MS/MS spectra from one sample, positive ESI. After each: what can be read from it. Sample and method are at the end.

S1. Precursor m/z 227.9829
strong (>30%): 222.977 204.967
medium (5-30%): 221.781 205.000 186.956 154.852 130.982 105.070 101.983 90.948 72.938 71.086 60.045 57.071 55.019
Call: Likely inorganic or metal-containing ion. Estimated probability 0.80. RT = 3.4 min

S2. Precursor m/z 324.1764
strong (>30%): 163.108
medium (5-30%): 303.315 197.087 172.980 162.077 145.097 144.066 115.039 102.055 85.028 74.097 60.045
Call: C12H26N3O7+; most likely C12H25N3O7 as [M+H]+. No structure assigned. Likely class: Organooxygen compounds. Estimated probability 0.96. RT = 4.1 min.
Assigned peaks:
  60.045: C2H6NO+
  74.097: C4H12N+
  85.028: C4H5O2+
  102.055: C4H8NO2+
  115.039: C5H7O3+
  144.066: C6H10NO3+
  145.097: C6H13N2O2+
  162.077: C6H12NO4+
  163.108: C6H15N2O3+
Ranked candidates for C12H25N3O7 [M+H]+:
  27% 4-O-(6-Amino-6-deoxy-glucopyranosyl)-2-deoxy-streptamine, NCC1OC(OC2C(N)CC(N)C(O)C2O)C(O)C(O)C1O
  21% Paromamine, NC1CC(N)C(OC2OC(CO)C(O)C(O)C2N)C(O)C1O
  10% Tobramycin, fragment AB or degraded, NC1CC(N)C(OC2OC(CO)C(O)C(N)C2O)C(O)C1O
  42% something else

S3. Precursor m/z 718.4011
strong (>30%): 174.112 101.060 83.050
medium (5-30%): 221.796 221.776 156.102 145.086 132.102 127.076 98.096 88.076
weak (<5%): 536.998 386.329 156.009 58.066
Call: Tentatively COC1C(O)CC(=O)OC(C)C(O)C=CC=CC(O)C(C)CC(CC=O)C1OC1OC(C)C(OC2CC(C)(O)C(O)C(C)O2)C(N(C)C)C1O or a related isomer (C35H59NO14, [M+H]+). Estimated probability 0.53. RT = 4.3 min.
Assigned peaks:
  58.066: C3H8N+
  83.050: C5H7O+
  88.076: C4H10NO+
  98.096: C6H12N+
  101.060: C5H9O2+
  127.076: C7H11O2+
  132.102: C6H14NO2+
  145.086: C7H13O3+
  156.102: C8H14NO2+
  174.112: C8H16NO3+
Ranked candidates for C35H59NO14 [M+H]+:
  35% COC1C(O)CC(=O)OC(C)C(O)C=CC=CC(O)C(C)CC(CC=O)C1OC1OC(C)C(OC2CC(C)(O)C(O)C(C)O2)C(N(C)C)C1O
  65% something else

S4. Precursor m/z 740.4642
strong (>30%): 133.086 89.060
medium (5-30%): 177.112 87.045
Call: Likely HO-PEG16-OH, OCCOCCOCCOCCOCCOCCOCCOCCOCCOCCOCCOCCOCCOCCOCCOCCO (C32H66O17, [M+NH4]+). Likely class: Organooxygen compounds. Estimated probability 0.83. RT = 4.3 min.
Assigned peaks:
  87.045: C4H7O2+
  89.060: C4H9O2+ (*CCOCCO)
  133.086: C6H13O3+ (*CCOCCOCCO)
  177.112: C8H17O4+ (*CCOCCOCCOCCO)
Ranked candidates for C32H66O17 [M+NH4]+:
  83% HO-PEG16-OH, OCCOCCOCCOCCOCCOCCOCCOCCOCCOCCOCCOCCOCCOCCOCCOCCO
  17% something else

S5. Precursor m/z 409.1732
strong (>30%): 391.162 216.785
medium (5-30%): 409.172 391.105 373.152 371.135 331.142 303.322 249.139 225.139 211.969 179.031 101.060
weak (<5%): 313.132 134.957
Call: Ion formula probably C21H26N2NaO5+. Estimated probability 0.72. RT = 4.0 min.
Assigned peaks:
  101.060: C5H9O2+
  179.031: C7H8NaO4+
  225.139: C15H17N2+
  249.139: C17H17N2+
  331.142: C19H20N2NaO2+ (loss of C2H6O3)
  391.162: C21H24N2NaO4+ (loss of H2O)
  409.172: precursor

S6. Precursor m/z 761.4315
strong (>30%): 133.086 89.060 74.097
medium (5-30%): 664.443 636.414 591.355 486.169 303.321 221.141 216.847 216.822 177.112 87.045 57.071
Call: Fragments with one fitting formula: 133.086 C6H13O3+, 89.060 C4H9O2+, 87.045 C4H7O2+. Possible markers: 133.086 (polyethylene glycol unit), 89.060 (polyethylene glycol unit). RT = 4.2 min

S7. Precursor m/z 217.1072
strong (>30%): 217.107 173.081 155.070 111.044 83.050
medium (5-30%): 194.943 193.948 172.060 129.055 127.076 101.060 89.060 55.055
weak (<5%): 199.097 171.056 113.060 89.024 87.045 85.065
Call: [M+H]+ of C10H16O5; best candidate, uncertain: Lactone G (AA-DEG), O=C1CCCCC(=O)OCCOCCO1. Estimated probability 0.61. RT = 3.6 min.
Assigned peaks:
  55.055: C4H7+
  83.050: C5H7O+
  85.065: C5H9O+
  87.045: C4H7O2+
  89.024: C3H5O3+
  89.060: C4H9O2+
  101.060: C5H9O2+
  111.044: C6H7O2+
  113.060: C6H9O2+
  127.076: C7H11O2+ (loss of C3H6O3)
  129.055: C6H9O3+ (loss of C4H8O2)
  155.070: C8H11O3+ (loss of C2H6O2)
  173.081: C8H13O4+ (loss of C2H4O)
  199.097: C10H15O4+ (loss of H2O)
  217.107: precursor
Ranked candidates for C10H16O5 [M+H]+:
  61% Lactone G (AA-DEG), O=C1CCCCC(=O)OCCOCCO1
  39% something else

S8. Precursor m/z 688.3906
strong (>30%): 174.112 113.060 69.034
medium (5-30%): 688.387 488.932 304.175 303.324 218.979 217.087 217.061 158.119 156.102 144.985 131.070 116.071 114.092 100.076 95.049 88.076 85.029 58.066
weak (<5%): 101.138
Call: C34H58NO13+; most likely C34H57NO13 as [M+H]+. No structure assigned. Estimated probability 0.73. RT = 4.4 min.
Assigned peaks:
  58.066: C3H8N+
  69.034: C4H5O+
  85.029: C4H5O2+
  88.076: C4H10NO+
  95.049: C6H7O+
  100.076: C5H10NO+
  113.060: C6H9O2+
  114.092: C6H12NO+
  116.071: C5H10NO2+
  131.070: C6H11O3+
  156.102: C8H14NO2+
  158.119: C8H16NO2+
  174.112: C8H16NO3+
  217.087: C13H13O3+
  304.175: C14H26NO6+
  688.387: precursor

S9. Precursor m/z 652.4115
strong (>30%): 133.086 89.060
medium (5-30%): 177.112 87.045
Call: Likely HO-PEG14-OH, OCCOCCOCCOCCOCCOCCOCCOCCOCCOCCOCCOCCOCCOCCO (C28H58O15, [M+NH4]+). Estimated probability 0.86. RT = 4.1 min.
Assigned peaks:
  87.045: C4H7O2+
  89.060: C4H9O2+ (*CCOCCO)
  133.086: C6H13O3+ (*CCOCCOCCO)
  177.112: C8H17O4+ (*CCOCCOCCOCCO)
Ranked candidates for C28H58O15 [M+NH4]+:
  86% HO-PEG14-OH, OCCOCCOCCOCCOCCOCCOCCOCCOCCOCCOCCOCCOCCOCCO
  14% something else

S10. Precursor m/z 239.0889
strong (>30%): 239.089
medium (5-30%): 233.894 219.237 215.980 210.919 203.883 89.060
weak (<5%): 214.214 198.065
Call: Composition C10H16NaO5+; not identified further. Another ion of the same compound would help confirm this. RT = 3.8 min

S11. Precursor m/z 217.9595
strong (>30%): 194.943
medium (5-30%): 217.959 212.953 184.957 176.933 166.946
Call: Likely inorganic or metal-containing ion. Estimated probability 0.80. RT = 3.8 min

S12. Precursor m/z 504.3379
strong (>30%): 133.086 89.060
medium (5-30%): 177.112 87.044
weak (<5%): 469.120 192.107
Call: [M+NH4]+ of C22H46O11; best candidate, uncertain: CCOCCOCCOCCOCCOCCOCCOCCOCCOCCOCCO. Estimated probability 0.62. RT = 3.6 min.
Assigned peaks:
  87.044: C4H7O2+
  89.060: C4H9O2+
  133.086: C6H13O3+
  177.112: C8H17O4+
Ranked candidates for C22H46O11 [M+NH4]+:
  62% CCOCCOCCOCCOCCOCCOCCOCCOCCOCCOCCO
  3% OCCOCCOCCOCCOCCCCOCCOCCOCCOCCOCCO
  35% something else

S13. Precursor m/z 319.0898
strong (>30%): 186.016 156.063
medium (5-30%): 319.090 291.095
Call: [M+Na]+ of C13H16N2O6; best candidate, uncertain: COC(=O)C(NC(=O)c1cccc(NC=O)c1O)C(C)O. Estimated probability 0.59. RT = 4.1 min.
Assigned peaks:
  156.063: C5H11NNaO3+
  186.016: C8H5NNaO3+
  291.095: C12H16N2NaO5+ (loss of CO)
  319.090: precursor
Ranked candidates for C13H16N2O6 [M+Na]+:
  59% COC(=O)C(NC(=O)c1cccc(NC=O)c1O)C(C)O
  41% something else

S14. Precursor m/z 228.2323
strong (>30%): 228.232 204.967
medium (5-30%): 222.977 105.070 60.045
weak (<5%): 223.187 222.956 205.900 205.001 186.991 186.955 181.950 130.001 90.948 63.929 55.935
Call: Ion formula probably C14H30NO+. This scan alone may not settle the call. RT = 3.4 min

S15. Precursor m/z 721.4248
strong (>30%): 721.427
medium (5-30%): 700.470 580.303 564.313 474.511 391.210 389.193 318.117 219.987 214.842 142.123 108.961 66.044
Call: [M+Na]+ of C36H62N2O11; best candidate, uncertain: COC1C(O)CC(=O)OC(C)CC=CC=CC(OC2CCC(N(C)C)C(C)O2)C(C)CC(CC=O)C1OC1OC(C)C(O)C(N(C)C)C1O. This scan alone may not settle the call. Estimated probability 0.54. RT = 3.5 min.
Assigned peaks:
  142.123: C8H16NO+
  318.117: C11H21NNaO8+
  389.193: C17H29N2O8+
  391.210: C20H32NaO6+
  564.313: C28H47NNaO9+
  721.427: precursor
Ranked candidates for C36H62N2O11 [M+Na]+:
  54% COC1C(O)CC(=O)OC(C)CC=CC=CC(OC2CCC(N(C)C)C(C)O2)C(C)CC(CC=O)C1OC1OC(C)C(O)C(N(C)C)C1O
  46% something else

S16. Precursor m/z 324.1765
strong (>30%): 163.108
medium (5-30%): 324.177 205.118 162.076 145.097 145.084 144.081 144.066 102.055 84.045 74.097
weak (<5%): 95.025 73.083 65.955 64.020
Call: C12H26N3O7+; most likely C12H25N3O7 as [M+H]+. No structure assigned. Estimated probability 0.94. RT = 3.6 min.
Assigned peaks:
  74.097: C4H12N+
  84.045: C4H6NO+
  95.025: C4H3N2O+
  102.055: C4H8NO2+
  144.066: C6H10NO3+
  144.081: C10H10N+
  145.097: C6H13N2O2+
  162.076: C6H12NO4+
  163.108: C6H15N2O3+
  205.118: C8H17N2O4+
  324.177: precursor
Ranked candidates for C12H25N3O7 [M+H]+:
  27% 4-O-(6-Amino-6-deoxy-glucopyranosyl)-2-deoxy-streptamine, NCC1OC(OC2C(N)CC(N)C(O)C2O)C(O)C(O)C1O
  21% Paromamine, NC1CC(N)C(OC2OC(CO)C(O)C(O)C2N)C(O)C1O
  10% Tobramycin, fragment AB or degraded, NC1CC(N)C(OC2OC(CO)C(O)C(N)C2O)C(O)C1O
  42% something else

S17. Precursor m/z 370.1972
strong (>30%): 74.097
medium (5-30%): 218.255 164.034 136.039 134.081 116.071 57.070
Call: Fragments with one fitting formula: 164.034 C8H6NO3+, 134.081 C5H12NO3+, 116.071 C5H10NO2+. RT = 4.1 min

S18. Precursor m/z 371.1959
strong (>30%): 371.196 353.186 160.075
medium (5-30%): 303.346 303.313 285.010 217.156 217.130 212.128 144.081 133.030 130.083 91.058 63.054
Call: Ion formula probably C21H27N2O4+. Estimated probability 0.72. RT = 3.7 min.
Assigned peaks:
  144.081: C10H10N+
  160.075: C10H10NO+
  212.128: C11H18NO3+
  353.186: C21H25N2O3+ (loss of H2O)
  371.196: precursor
Ranked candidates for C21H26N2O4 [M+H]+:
  25% COC(=O)C1C(O)CCC2CN3CCC4(O)C(=Nc5ccccc54)C3CC21
  18% CCC1CN2CCC3(O)C(=Nc4ccccc43)C2CC1C(=COC)C(=O)O
  3% COC(=O)C1COC(C)C2CN3CCC4(O)C(=Nc5ccccc54)C3CC12 (in silico)
  54% something else

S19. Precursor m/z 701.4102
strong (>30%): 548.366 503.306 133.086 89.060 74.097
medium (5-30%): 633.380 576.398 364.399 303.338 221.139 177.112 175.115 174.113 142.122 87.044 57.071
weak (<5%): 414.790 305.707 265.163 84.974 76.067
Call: Fragments with one fitting formula: 174.113 C8H16NO3+, 133.086 C6H13O3+, 89.060 C4H9O2+, 87.044 C4H7O2+. Possible markers: 133.086 (polyethylene glycol unit), 89.060 (polyethylene glycol unit). RT = 3.8 min

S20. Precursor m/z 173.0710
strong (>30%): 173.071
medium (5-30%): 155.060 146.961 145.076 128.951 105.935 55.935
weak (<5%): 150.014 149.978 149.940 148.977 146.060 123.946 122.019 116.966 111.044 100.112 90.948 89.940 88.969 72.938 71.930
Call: C10H9N2O+; most likely C10H8N2O as [M+H]+. No structure assigned. RT = 3.9 min

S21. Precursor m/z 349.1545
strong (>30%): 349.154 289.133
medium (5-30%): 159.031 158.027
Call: C21H21N2O3+; most likely C21H20N2O3 as [M+H]+. No structure assigned. Estimated probability 0.79. RT = 4.1 min.
Assigned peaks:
  289.133: C19H17N2O+ (loss of C2H4O2)
  349.154: precursor
Ranked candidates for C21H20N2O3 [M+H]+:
  6% CCCc1cc2n(c(=O)c1COC(C)=O)Cc1cc3ccccc3nc1-2
  5% COC(=O)C12CCC=C3CCC(=O)N(C=Cc4c1[nH]c1ccccc41)C32
  3% CCC(OC(C)=O)c1cc2n(c(=O)c1C)Cc1cc3ccccc3nc1-2 (in silico)
  86% something else

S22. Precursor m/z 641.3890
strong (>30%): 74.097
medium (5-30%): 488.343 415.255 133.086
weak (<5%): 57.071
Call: Fragments with one fitting formula: 133.086 C6H13O3+, 74.097 C4H12N+. RT = 3.4 min

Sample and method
MS platform: Q Exactive HF
Preparation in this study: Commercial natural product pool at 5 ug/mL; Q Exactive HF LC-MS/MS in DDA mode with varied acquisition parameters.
This injection: dose: 5 ug/mL; material: commercial natural products pool; method: DDA, Top 7
Dataset: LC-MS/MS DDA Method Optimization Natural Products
Keywords: Natural compounds, Parameters, DDA
